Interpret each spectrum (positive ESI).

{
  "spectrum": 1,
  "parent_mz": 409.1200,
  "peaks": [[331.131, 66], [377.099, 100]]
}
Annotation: Likely metal adduct ion. A better scan would help confirm this. Confidence 0.79. RT = 257 s

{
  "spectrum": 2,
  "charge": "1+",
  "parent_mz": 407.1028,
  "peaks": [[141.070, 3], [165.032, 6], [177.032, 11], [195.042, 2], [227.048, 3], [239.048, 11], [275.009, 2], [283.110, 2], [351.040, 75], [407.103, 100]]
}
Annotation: Tentative composition C16H25O8P2+. Confidence 0.61. RT = 266 s.
Annotated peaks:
- 407.103 C16H25O8P2+ precursor
- 351.040 C12H17O8P2+ (C4H8 lost)
- 239.048 C11H12O4P+ (C5H13O4P lost)
- 227.048 C10H12O4P+ (C6H13O4P lost)
- 177.032 C6H10O4P+
- 165.032 C5H10O4P+
- 141.070 C11H9+
Candidates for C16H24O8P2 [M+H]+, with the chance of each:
- COP1(=O)OCC2(CO1)COP(=O)(Oc1ccc(C(C)(C)C)cc1)OC2 (in silico) 0.14
- none of these 0.86

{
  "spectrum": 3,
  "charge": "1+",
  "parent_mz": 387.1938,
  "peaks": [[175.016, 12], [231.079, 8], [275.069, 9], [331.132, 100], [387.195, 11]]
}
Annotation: Tentative composition C22H23N6O+. Another ion of the same compound would help confirm this. Confidence 0.52. RT = 270 s.
Annotated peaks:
- 387.195 C22H23N6O+ precursor
- 331.132 C18H15N6O+ (C4H8 lost)

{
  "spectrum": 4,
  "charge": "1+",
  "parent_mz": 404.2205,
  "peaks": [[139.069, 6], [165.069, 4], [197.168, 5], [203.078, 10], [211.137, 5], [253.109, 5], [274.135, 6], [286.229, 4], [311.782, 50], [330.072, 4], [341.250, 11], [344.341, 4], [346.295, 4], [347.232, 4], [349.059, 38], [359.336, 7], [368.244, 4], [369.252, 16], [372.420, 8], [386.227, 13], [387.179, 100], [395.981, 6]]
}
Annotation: Tentative composition C22H26N7O+. A better scan would help confirm this. RT = 276 s

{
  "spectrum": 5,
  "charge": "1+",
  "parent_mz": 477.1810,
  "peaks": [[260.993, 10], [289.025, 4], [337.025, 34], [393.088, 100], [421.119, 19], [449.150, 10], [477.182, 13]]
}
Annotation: Precursor loses C2H4 to 449.150, C4H8 to 421.119. Ranked ion formulas (unconfirmed): C21H35O8P2+ (score 0.37, explains 100%); C22H29N4O6S+ (score 0.20, explains 100%). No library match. RT = 282 s

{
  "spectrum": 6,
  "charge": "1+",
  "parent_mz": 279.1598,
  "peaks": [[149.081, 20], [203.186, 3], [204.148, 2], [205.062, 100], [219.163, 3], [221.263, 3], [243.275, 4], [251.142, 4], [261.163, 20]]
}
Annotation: Composition C16H23O4+; not identified further. A better scan would help confirm this. Some main peaks are unassigned, so the spectrum may be mixed. RT = 286 s

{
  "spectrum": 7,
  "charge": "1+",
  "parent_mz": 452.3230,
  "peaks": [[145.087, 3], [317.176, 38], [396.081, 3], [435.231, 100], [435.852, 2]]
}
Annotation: Composition C22H46NO8+; not identified further. A better scan would help confirm this. Some main peaks are unassigned, so the spectrum may be mixed. RT = 294 s

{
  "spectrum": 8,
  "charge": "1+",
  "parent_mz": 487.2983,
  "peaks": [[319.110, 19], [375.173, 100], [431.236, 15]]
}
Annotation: [M+H]+ of C29H43O4P; best candidate, uncertain: CC(C)(C)c1cc2c(c(C(C)(C)C)c1)OP(=O)(O)Oc1c(cc(C(C)(C)C)cc1C(C)(C)C)C2. Class: Organic phosphoric acids and derivatives. Confidence 0.53. RT = 300 s.
Annotated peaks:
- 431.236 C25H36O4P+ (C4H8 lost)
- 375.173 C21H28O4P+ (C8H16 lost)
- 319.110 C17H20O4P+ (C12H24 lost)
Candidates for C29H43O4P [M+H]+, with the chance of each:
- CC(C)(C)c1cc2c(c(C(C)(C)C)c1)OP(=O)(O)Oc1c(cc(C(C)(C)C)cc1C(C)(C)C)C2 0.53
- CC(C)(C)c1ccc2c(C(C)(C)C)c1Cc1c(C(C)(C)C)ccc(c1C(C)(C)C)OP(=O)(O)O2 0.04
- COP1(=O)Oc2c(cc(C(C)(C)C)cc2C(C)(C)C)-c2cc(C(C)(C)C)cc(C(C)(C)C)c2O1 0.04
- CC(C)(C)c1cc2c(c(C(C)(C)C)c1)Cc1c(cc(C(C)(C)C)cc1C(C)(C)C)OP(=O)(O)O2 0.04
- none of these 0.35

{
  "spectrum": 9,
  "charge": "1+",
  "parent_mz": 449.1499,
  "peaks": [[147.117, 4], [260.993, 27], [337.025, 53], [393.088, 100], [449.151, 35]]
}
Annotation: Precursor loses C4H8 to 393.088. Ranked ion formulas (unconfirmed): C19H31O8P2+ (score 0.35, explains 100%); C24H27NaO5P+ (score 0.08, explains 100%). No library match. RT = 302 s

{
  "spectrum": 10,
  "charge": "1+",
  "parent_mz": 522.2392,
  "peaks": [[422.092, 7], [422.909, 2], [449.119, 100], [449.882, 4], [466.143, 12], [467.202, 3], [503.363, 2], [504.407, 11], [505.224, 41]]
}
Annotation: Tentative composition C32H32N3O4+. A better scan would help confirm this. Some main peaks are unassigned, so the spectrum may be mixed. RT = 303 s

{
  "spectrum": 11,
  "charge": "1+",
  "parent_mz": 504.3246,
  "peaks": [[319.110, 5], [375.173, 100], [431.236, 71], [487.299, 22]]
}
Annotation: Tentative composition C29H47NO4P+. Confidence 0.59. RT = 304 s.
Annotated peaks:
- 487.299 C29H44O4P+ (NH3 lost)
- 431.236 C25H36O4P+ (C4H11N lost)
- 375.173 C21H28O4P+ (C8H19N lost)
- 319.110 C17H20O4P+ (C12H27N lost)
Candidates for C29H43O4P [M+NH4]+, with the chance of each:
- CC(C)(C)c1cc2c(c(C(C)(C)C)c1)OP(=O)(O)Oc1c(cc(C(C)(C)C)cc1C(C)(C)C)C2 0.47
- none of these 0.53

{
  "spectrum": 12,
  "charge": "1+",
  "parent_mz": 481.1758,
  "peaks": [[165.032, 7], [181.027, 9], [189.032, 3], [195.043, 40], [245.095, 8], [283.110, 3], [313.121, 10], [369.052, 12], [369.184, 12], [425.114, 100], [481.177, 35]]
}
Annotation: Ranked ion formulas (unconfirmed): C20H35O9P2+ (score 0.39, explains 100%); C25H31NaO6P+ (score 0.18, explains 100%). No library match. RT = 307 s

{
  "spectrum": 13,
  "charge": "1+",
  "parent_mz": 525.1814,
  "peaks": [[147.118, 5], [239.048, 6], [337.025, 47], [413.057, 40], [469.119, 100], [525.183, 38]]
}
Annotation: Tentative composition C25H35O8P2+. Confidence 0.67. RT = 313 s.
Annotated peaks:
- 525.183 C25H35O8P2+ precursor
- 469.119 C21H27O8P2+ (C4H8 lost)
- 413.057 C17H19O8P2+ (C8H16 lost)
- 337.025 C11H15O8P2+ (C14H20 lost)
- 239.048 C11H12O4P+
- 147.118 C11H15+
Candidates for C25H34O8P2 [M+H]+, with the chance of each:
- CC(C)(C)c1ccc(OP2(=O)OCC3(COP(=O)(Oc4ccccc4)OC3)CO2)c(C(C)(C)C)c1 (in silico) 0.13
- none of these 0.87

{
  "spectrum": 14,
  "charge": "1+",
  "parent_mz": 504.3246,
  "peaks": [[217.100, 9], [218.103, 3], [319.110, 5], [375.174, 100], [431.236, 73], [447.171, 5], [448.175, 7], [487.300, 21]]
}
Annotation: Tentative composition C29H47NO4P+. Confidence 0.59. RT = 325 s.
Annotated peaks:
- 487.300 C29H44O4P+ (NH3 lost)
- 431.236 C25H36O4P+ (C4H11N lost)
- 375.174 C21H28O4P+ (C8H19N lost)
- 319.110 C17H20O4P+ (C12H27N lost)
- 217.100 C10H18O3P+
Candidates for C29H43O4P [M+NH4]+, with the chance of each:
- CC(C)(C)c1cc2c(c(C(C)(C)C)c1)OP(=O)(O)Oc1c(cc(C(C)(C)C)cc1C(C)(C)C)C2 0.47
- none of these 0.53

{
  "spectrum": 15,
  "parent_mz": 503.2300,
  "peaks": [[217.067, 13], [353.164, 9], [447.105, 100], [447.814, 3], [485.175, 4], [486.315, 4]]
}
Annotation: Tentative composition C28H31N4O5+. A better scan would help confirm this. Some main peaks are unassigned, so the spectrum may be mixed. RT = 327 s

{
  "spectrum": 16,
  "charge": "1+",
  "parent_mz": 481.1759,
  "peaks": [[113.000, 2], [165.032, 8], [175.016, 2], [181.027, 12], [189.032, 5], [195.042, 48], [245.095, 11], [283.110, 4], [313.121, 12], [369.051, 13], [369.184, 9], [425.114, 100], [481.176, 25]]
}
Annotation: Precursor loses C4H8 to 425.114. Ranked ion formulas (unconfirmed): C25H31NaO6P+ (score 0.18, explains 100%). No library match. RT = 327 s

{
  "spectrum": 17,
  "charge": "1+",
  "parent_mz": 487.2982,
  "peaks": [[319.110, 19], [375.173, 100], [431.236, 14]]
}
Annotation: [M+H]+ of C29H43O4P; best candidate, uncertain: CC(C)(C)c1cc2c(c(C(C)(C)C)c1)OP(=O)(O)Oc1c(cc(C(C)(C)C)cc1C(C)(C)C)C2. Class: Organic phosphoric acids and derivatives. Confidence 0.54. RT = 330 s.
Annotated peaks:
- 431.236 C25H36O4P+ (C4H8 lost)
- 375.173 C21H28O4P+ (C8H16 lost)
- 319.110 C17H20O4P+ (C12H24 lost)
Candidates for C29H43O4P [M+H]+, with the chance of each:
- CC(C)(C)c1cc2c(c(C(C)(C)C)c1)OP(=O)(O)Oc1c(cc(C(C)(C)C)cc1C(C)(C)C)C2 0.54
- CC(C)(C)c1ccc2c(C(C)(C)C)c1Cc1c(C(C)(C)C)ccc(c1C(C)(C)C)OP(=O)(O)O2 0.04
- COP1(=O)Oc2c(cc(C(C)(C)C)cc2C(C)(C)C)-c2cc(C(C)(C)C)cc(C(C)(C)C)c2O1 0.04
- CC(C)(C)c1cc2c(c(C(C)(C)C)c1)Cc1c(cc(C(C)(C)C)cc1C(C)(C)C)OP(=O)(O)O2 0.04
- none of these 0.34

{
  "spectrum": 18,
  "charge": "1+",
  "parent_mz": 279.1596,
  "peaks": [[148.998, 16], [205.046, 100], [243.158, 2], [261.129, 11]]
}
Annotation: Composition C16H23O4+; not identified further. A better scan would help confirm this. Some main peaks are unassigned, so the spectrum may be mixed. RT = 331 s

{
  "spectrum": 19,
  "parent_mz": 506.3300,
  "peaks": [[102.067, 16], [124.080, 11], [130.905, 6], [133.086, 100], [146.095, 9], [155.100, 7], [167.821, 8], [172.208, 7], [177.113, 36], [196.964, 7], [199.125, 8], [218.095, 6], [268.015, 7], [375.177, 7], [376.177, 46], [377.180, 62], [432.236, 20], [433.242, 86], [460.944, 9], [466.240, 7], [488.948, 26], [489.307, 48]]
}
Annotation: By mass alone: 133.086 C6H13O3+. Commonly read as 133.086 (polyethylene glycol unit), though other structures fit. Ranked ion formulas (unconfirmed): C29H48NO4S+ (score 0.17, explains 47%). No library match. RT = 344 s

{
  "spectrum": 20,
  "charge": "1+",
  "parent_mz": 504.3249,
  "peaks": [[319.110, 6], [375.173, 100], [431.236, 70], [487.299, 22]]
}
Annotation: Tentative composition C29H47NO4P+. Confidence 0.59. RT = 354 s.
Annotated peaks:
- 487.299 C29H44O4P+ (NH3 lost)
- 431.236 C25H36O4P+ (C4H11N lost)
- 375.173 C21H28O4P+ (C8H19N lost)
- 319.110 C17H20O4P+ (C12H27N lost)
Candidates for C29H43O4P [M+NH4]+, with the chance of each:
- CC(C)(C)c1cc2c(c(C(C)(C)C)c1)OP(=O)(O)Oc1c(cc(C(C)(C)C)cc1C(C)(C)C)C2 0.47
- none of these 0.53

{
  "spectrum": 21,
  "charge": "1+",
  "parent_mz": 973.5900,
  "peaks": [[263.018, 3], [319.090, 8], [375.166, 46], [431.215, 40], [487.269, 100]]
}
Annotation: Tentative composition C58H87O8P2+. A better scan would help confirm this. Confidence 0.82. RT = 358 s.
Candidates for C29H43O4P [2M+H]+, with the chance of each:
- CC(C)(C)c1cc2c(c(C(C)(C)C)c1)OP(=O)(O)Oc1c(cc(C(C)(C)C)cc1C(C)(C)C)C2 0.30
- none of these 0.70

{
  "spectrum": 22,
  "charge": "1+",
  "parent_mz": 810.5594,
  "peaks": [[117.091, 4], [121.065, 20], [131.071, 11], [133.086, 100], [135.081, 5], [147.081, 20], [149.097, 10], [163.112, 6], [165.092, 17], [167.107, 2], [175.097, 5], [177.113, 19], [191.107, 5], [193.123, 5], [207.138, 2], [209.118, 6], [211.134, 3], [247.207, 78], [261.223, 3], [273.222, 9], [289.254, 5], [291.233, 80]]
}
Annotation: Tentatively CCCCCCCCCc1ccc(OCCOCCOCCOCCOCCOCCOCCOCCOCCOCCOCCOCCOCCO)cc1 or a related isomer (C41H76O14, [M+NH4]+). Class: Phenol ethers. Confidence 0.53. RT = 369 s.
Annotated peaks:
- 291.233 C19H31O2+
- 289.254 C20H33O+
- 273.222 C19H29O+
- 247.207 C17H27O+
- 209.118 C12H17O3+
- 193.123 C12H17O2+
- 191.107 C12H15O2+
- 177.113 C8H17O4+
- 175.097 C8H15O4+
- 165.092 C10H13O2+
- 163.112 C11H15O+
- 149.097 C10H13O+
- 147.081 C10H11O+
- 135.081 C9H11O+
- 133.086 C6H13O3+
- 131.071 C6H11O3+
- 121.065 C8H9O+
Candidates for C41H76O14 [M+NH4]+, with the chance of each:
- CCCCCCCCCc1ccc(OCCOCCOCCOCCOCCOCCOCCOCCOCCOCCOCCOCCOCCO)cc1 0.38
- CCC(C)CCC(CC)c1ccc(OCCOCCOCCOCCOCCOCCOCCOCCOCCOCCOCCOCCOCCO)cc1 0.06
- CCCCCCC(C)(C)c1ccc(OCCOCCOCCOCCOCCOCCOCCOCCOCCOCCOCCOCCOCCO)cc1 0.05
- CCCCCC(C)(CC)c1ccc(OCCOCCOCCOCCOCCOCCOCCOCCOCCOCCOCCOCCOCCO)cc1 0.04
- none of these 0.47

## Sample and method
Source: Homo sapiens
Mass spectrometer: LTQ Velos ETD
Sample metadata: material: cerebrospinal fluid; method: LC-MS/MS lipidomics, positive mode; clinical group: reference population, no known metabolic disease
Project: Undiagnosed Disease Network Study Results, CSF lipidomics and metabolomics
